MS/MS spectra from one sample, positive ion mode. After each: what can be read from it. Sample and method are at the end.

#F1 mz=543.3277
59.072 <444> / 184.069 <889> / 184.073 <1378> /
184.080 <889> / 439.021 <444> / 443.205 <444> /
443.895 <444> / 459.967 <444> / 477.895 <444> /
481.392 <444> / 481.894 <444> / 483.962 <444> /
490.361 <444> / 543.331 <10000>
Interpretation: Ion formula probably C28H49NO7P+. What was isolated is the M+1 isotope of that ion. Retention time: 1.7 min.

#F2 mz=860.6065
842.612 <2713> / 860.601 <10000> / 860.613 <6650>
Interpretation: Ion formula probably C46H86NO13+. A better scan would help confirm this. Retention time: 7.7 min.

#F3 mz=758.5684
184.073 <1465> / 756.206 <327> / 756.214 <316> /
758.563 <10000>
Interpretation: Likely the lipid PC 34:2 (C42H80NO8P, [M+H]+). Retention time: 9.4 min.

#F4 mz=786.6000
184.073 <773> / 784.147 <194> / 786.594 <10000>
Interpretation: Ion formula probably C44H85NO8P+. Retention time: 11.4 min.

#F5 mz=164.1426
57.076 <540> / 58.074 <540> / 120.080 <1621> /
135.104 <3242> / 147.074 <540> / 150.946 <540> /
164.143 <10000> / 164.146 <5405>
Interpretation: Ion C11H18N+, likely [M+H]+ of C11H17N; structure open. Retention time: 19.0 min.
Candidates for C11H17N [M+H]+, with the chance of each: N,N-diethyl-4-methylaniline, CCN(CC)c1ccc(C)cc1 0.42 | N,N-diethyl-3-methylaniline, CCN(CC)c1cccc(C)c1 0.17 | not listed 0.41

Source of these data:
Organism or sample type: Homo sapiens
Preparation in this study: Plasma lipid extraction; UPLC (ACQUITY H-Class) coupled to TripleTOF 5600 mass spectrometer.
Material: plasma
Clinical group: cervical intraepithelial neoplasia grade 2/3
Project: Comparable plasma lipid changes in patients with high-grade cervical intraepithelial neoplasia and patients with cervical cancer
Tags: Cervical cancer, Lipid metabolism
MassIVE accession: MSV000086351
